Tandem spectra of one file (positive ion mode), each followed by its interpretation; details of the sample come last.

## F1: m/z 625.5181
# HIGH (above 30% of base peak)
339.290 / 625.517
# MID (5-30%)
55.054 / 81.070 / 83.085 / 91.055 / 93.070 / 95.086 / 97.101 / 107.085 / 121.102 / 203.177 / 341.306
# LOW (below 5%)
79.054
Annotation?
Fragments with one fitting formula: 107.085 C8H11+, 97.101 C7H13+, 93.070 C7H9+, 91.055 C7H7+, 83.085 C6H11+, 81.070 C6H9+, 79.054 C6H7+, 55.054 C4H7+. No formula scored well. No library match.

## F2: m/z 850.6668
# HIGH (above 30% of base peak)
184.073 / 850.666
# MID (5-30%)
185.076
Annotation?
Likely the lipid PC O-42:5 (C50H92NO7P, [M+H]+).
Annotated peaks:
- 184.073 C5H15NO4P+
- 850.666 precursor

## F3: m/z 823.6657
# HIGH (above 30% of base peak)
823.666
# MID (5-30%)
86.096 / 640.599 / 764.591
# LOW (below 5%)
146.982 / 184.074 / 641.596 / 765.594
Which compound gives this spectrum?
C46H93N2NaO6P+; most likely C46H93N2O6P as [M+Na]+. No structure assigned. Likely class: Sphingolipids.
Annotated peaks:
- 86.096 C5H12N+
- 146.982 C2H5NaO4P+
- 640.599 C41H79NNaO2+ (C5H14NO4P lost)
- 764.591 C43H84NNaO6P+ (C3H9N lost)
- 823.666 precursor

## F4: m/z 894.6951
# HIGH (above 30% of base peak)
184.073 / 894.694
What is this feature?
C52H97NO8P+; most likely C52H96NO8P as [M+H]+. No structure assigned. Likely class: Glycerophospholipids.
Annotated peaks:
- 184.073 C5H15NO4P+
- 894.694 precursor

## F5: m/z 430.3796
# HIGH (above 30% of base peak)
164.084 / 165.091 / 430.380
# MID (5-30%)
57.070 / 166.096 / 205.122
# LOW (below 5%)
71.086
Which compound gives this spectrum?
Fragments with one fitting formula: 165.091 C10H13O2+, 57.070 C4H9+. No formula scored well. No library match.

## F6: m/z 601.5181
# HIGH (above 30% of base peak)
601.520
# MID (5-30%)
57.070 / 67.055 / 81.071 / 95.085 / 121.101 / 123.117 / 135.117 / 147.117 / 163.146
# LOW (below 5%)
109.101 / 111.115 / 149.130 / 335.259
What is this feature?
Tentative composition C39H69O4+.
Annotated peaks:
- 57.070 C4H9+
- 81.071 C6H9+
- 95.085 C7H11+
- 109.101 C8H13+
- 121.101 C9H13+
- 123.117 C9H15+
- 135.117 C10H15+
- 147.117 C11H15+
- 601.520 precursor

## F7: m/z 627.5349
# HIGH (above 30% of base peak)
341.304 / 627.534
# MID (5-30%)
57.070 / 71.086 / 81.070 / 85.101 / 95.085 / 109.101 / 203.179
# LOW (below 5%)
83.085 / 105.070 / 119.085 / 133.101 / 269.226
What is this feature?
Tentative composition C41H71O4+.
Annotated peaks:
- 57.070 C4H9+
- 71.086 C5H11+
- 81.070 C6H9+
- 83.085 C6H11+
- 85.101 C6H13+
- 95.085 C7H11+
- 105.070 C8H9+
- 109.101 C8H13+
- 119.085 C9H11+
- 133.101 C10H13+
- 203.179 C15H23+
- 269.226 C20H29+
- 341.304 C21H41O3+
- 627.534 precursor

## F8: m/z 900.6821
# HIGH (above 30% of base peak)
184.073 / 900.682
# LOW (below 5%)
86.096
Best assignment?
C54H95NO7P+; most likely C54H94NO7P as [M+H]+. No structure assigned. Likely class: Glycerophospholipids.
Annotated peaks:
- 86.096 C5H12N+
- 184.073 C5H15NO4P+
- 900.682 precursor

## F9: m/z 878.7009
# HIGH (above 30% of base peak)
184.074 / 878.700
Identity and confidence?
C52H97NO7P+; most likely C52H96NO7P as [M+H]+. No structure assigned.
Annotated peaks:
- 184.074 C5H15NO4P+
- 878.700 precursor

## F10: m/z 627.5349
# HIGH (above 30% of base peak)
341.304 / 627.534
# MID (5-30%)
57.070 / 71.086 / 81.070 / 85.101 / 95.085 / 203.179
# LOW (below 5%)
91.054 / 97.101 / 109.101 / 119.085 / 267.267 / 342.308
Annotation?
Tentative composition C41H71O4+.
Annotated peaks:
- 57.070 C4H9+
- 71.086 C5H11+
- 81.070 C6H9+
- 85.101 C6H13+
- 91.054 C7H7+
- 95.085 C7H11+
- 97.101 C7H13+
- 109.101 C8H13+
- 119.085 C9H11+
- 203.179 C15H23+
- 341.304 C21H41O3+
- 627.534 precursor

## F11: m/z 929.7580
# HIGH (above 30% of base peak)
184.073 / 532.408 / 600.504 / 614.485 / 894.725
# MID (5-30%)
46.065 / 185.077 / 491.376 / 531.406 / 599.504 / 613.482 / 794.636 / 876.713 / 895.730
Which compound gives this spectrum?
Fragments with one fitting formula: 46.065 C2H8N+. No formula scored well. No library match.

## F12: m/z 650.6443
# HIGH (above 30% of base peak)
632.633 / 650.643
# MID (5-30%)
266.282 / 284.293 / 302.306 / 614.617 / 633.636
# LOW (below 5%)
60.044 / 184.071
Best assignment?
Tentatively the lipid Cer 42:1;O2 (C42H83NO3, [M+H]+).
Annotated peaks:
- 284.293 C18H38NO+
- 302.306 C18H40NO2+
- 632.633 C42H82NO2+ (H2O lost)
- 650.643 precursor

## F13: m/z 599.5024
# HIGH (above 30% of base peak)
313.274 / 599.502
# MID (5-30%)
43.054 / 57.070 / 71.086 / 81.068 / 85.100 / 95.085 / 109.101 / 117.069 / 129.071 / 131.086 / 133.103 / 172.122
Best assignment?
Tentative composition C39H67O4+.
Annotated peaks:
- 43.054 C3H7+
- 57.070 C4H9+
- 71.086 C5H11+
- 85.100 C6H13+
- 95.085 C7H11+
- 109.101 C8H13+
- 117.069 C9H9+
- 131.086 C10H11+
- 313.274 C19H37O3+
- 599.502 precursor

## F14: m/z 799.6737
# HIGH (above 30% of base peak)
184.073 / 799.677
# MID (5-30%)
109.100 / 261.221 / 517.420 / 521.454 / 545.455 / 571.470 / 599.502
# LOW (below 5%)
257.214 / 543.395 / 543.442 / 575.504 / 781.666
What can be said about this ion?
No formula scored well. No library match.

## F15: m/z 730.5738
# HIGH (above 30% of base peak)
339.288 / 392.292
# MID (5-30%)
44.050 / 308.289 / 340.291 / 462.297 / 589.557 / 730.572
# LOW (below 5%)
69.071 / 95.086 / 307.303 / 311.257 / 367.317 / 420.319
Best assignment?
Tentatively the lipid PE O-36:2 (C41H80NO7P, [M+H]+).
Annotated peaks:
- 44.050 C2H6N+
- 95.086 C7H11+
- 311.257 C19H35O3+
- 339.288 C21H39O3+
- 392.292 C20H43NO4P+
- 462.297 C23H45NO6P+
- 730.572 precursor

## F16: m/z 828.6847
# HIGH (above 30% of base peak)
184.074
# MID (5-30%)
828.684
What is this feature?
C48H95NO7P+; most likely C48H94NO7P as [M+H]+. No structure assigned.
Annotated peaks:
- 184.074 C5H15NO4P+
- 828.684 precursor

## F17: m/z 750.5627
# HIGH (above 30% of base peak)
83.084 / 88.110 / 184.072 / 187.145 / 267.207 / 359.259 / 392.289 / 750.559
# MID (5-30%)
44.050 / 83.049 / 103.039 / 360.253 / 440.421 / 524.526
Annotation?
Fragments with one fitting formula: 103.039 C4H7O3+, 83.049 C5H7O+, 44.050 C2H6N+. No formula scored well. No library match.

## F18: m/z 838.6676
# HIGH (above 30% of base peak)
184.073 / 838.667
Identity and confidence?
Tentative composition C49H93NO7P+.
Annotated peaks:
- 184.073 C5H15NO4P+
- 838.667 precursor

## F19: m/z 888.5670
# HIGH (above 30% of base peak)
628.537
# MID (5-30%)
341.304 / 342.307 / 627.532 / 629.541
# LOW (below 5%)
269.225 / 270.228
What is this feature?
The ion is C47H84O13P+. What was isolated is the M+1 isotope of that ion.

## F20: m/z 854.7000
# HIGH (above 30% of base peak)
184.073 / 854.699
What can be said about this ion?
C50H97NO7P+; most likely C50H96NO7P as [M+H]+. No structure assigned. Likely class: Glycerophospholipids.
Annotated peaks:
- 184.073 C5H15NO4P+
- 854.699 precursor

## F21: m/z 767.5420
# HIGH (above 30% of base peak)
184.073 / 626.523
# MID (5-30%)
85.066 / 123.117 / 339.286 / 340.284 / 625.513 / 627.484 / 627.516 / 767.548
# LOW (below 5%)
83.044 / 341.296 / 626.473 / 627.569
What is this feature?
The ion is C43H77NO8P+. What was isolated is the M+1 isotope of that ion.

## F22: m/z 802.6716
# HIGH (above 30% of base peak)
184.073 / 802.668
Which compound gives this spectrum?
Likely the lipid PC O-38:1 (C46H92NO7P, [M+H]+).
Annotated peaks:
- 184.073 C5H15NO4P+
- 802.668 precursor

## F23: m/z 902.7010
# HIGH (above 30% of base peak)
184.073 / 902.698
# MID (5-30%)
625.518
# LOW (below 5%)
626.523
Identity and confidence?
Likely the lipid PC O-46:7 (C54H96NO7P, [M+H]+).
Annotated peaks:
- 184.073 C5H15NO4P+
- 902.698 precursor

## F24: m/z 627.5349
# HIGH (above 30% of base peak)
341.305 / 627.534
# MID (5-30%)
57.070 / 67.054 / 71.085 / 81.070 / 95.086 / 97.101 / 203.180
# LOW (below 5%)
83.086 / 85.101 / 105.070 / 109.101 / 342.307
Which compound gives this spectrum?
Tentative composition C41H71O4+.
Annotated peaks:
- 57.070 C4H9+
- 67.054 C5H7+
- 71.085 C5H11+
- 81.070 C6H9+
- 83.086 C6H11+
- 85.101 C6H13+
- 95.086 C7H11+
- 97.101 C7H13+
- 105.070 C8H9+
- 109.101 C8H13+
- 203.180 C15H23+
- 341.305 C21H41O3+
- 627.534 precursor

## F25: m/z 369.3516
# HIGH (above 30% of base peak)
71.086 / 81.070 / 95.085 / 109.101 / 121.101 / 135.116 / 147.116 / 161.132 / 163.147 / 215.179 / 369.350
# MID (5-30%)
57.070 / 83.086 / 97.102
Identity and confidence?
[M+H-2H2O]+ of C27H48O2; a weak lead is 5-beta-cholestan-3-beta,6-beta-diol, CC(C)CCCC(C)C1CCC2C3CC(O)C4CC(O)CCC4(C)C3CCC12C or something close to it. Likely class: Steroids and steroid derivatives.
Annotated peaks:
- 57.070 C4H9+
- 71.086 C5H11+
- 81.070 C6H9+
- 83.086 C6H11+
- 95.085 C7H11+
- 109.101 C8H13+
- 121.101 C9H13+
- 135.116 C10H15+
- 147.116 C11H15+
- 161.132 C12H17+
- 163.147 C12H19+
- 215.179 C16H23+ (C11H22 lost)
- 369.350 precursor
Candidates, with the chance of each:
- Cholesterol, CC(C)CCCC(C)C1CCC2C3CC=C4CC(O)CCC4(C)C3CCC12C as [M+H-H2O]+ 30%
- 5-beta-cholestan-3-beta,6-beta-diol, CC(C)CCCC(C)C1CCC2C3CC(O)C4CC(O)CCC4(C)C3CCC12C as [M+H-2H2O]+ 5%
- something else 65%

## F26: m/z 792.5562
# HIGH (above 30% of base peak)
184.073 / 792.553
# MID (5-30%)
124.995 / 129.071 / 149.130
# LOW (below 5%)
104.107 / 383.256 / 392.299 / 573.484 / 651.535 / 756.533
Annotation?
Tentative composition C45H79NO8P+. Likely class: Glycerophospholipids.
Annotated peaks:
- 184.073 C5H15NO4P+
- 792.553 precursor

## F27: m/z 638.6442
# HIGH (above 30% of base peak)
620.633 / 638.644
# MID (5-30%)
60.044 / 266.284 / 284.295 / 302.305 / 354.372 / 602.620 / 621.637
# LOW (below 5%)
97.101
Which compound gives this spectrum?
Likely the lipid Cer 41:0;O2 (C41H83NO3, [M+H]+).
Annotated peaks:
- 60.044 C2H6NO+
- 266.284 C18H36N+
- 284.295 C18H38NO+
- 302.305 C18H40NO2+
- 354.372 C23H48NO+
- 620.633 C41H82NO2+ (H2O lost)
- 638.644 precursor

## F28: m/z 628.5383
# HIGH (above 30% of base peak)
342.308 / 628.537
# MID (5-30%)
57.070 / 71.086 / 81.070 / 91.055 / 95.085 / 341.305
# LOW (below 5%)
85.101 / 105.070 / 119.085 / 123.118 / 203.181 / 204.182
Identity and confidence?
Fragments with one fitting formula: 119.085 C9H11+, 105.070 C8H9+, 95.085 C7H11+, 85.101 C6H13+, 81.070 C6H9+, 71.086 C5H11+, 57.070 C4H9+. No formula scored well. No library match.

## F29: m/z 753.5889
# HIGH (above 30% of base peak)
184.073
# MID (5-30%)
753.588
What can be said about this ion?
C43H82N2O6P+; most likely C43H81N2O6P as [M+H]+. No structure assigned.
Annotated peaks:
- 184.073 C5H15NO4P+
- 753.588 precursor

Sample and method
Sample origin: Homo sapiens
Mass spectrometer: 6545 Q-TOF LC/MS
Dose: 20 uL injection
Dataset: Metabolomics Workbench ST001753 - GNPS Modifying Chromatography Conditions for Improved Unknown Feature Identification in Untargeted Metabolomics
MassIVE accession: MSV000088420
